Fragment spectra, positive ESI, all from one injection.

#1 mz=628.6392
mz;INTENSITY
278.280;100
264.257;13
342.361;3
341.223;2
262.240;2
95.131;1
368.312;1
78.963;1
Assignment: Ion formula probably C43H82NO+. This ion alone may not settle the call. Much of the strong signal is not assigned to this ion. Retention 2144 s.

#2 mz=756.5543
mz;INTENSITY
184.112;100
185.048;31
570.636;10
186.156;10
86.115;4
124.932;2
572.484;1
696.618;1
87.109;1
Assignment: Ion C42H79NO8P+, likely [M+H]+ of C42H78NO8P; structure open. This scan alone may not settle the call. Estimated probability 0.70. Retention 2144 s.

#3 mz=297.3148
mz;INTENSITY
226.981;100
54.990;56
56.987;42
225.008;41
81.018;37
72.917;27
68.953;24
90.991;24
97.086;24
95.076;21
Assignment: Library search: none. Formula: undetermined. Retention 2145 s.

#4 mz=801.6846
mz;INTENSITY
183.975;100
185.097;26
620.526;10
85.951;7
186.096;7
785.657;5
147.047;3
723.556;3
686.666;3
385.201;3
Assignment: Ion formula probably C46H94N2O6P+. Retention 2145 s.

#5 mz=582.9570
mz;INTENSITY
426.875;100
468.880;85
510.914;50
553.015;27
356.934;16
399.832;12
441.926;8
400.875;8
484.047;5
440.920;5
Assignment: Reads as inorganic or metal-containing ion. Estimated probability 0.65. Retention 2148 s.

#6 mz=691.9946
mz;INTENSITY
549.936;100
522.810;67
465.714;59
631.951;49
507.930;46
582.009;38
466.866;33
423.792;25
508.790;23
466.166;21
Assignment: Reads as inorganic or metal-containing ion. Estimated probability 0.65. Retention 2150 s.

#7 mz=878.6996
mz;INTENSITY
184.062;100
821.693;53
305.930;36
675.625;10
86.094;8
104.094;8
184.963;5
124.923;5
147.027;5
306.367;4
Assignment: Ion formula probably C52H97NO7P+. Retention 2153 s.

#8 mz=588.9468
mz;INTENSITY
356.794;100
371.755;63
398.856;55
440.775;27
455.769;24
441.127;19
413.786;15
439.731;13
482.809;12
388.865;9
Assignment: Reads as inorganic or metal-containing ion. Estimated probability 0.65. Retention 2153 s.

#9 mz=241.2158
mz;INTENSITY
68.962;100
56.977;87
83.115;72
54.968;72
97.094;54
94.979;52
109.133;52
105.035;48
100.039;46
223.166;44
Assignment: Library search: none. Formula: undetermined. Retention 2153 s.

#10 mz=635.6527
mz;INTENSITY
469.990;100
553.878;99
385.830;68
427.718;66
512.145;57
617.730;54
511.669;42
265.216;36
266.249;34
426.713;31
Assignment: Reads as inorganic or metal-containing ion. Estimated probability 0.65. Retention 2154 s.

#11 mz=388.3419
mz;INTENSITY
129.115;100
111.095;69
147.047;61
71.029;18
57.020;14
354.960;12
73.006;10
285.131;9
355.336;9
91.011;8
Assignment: Ion formula probably C22H46NO4+. Much of the strong signal is not assigned to this ion. Retention 2155 s.

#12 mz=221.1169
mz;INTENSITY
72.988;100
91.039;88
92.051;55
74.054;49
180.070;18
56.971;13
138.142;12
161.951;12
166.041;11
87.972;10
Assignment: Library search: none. Formula: undetermined. Retention 2155 s.

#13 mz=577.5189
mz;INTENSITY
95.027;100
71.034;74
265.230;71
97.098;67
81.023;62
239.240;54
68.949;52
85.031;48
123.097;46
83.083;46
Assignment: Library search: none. Formula: undetermined. Retention 2155 s.

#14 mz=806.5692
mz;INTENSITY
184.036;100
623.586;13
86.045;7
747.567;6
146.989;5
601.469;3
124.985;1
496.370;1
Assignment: Ion C46H81NO8P+, likely [M+H]+ of C46H80NO8P; structure open. Likely class: Glycerophospholipids. Estimated probability 0.75. Retention 2158 s.

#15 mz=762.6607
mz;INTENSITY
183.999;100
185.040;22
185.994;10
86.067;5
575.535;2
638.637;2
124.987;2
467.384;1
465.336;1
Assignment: Ion formula probably C47H88NO6+. Retention 2158 s.

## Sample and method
Source: Homo sapiens
Instrument: Orbitrap Eclipse
Study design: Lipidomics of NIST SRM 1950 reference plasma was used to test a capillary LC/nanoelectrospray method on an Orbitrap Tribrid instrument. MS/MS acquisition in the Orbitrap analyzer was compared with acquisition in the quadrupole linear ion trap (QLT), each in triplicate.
Method: MS/MS in quadrupole linear ion trap
Material: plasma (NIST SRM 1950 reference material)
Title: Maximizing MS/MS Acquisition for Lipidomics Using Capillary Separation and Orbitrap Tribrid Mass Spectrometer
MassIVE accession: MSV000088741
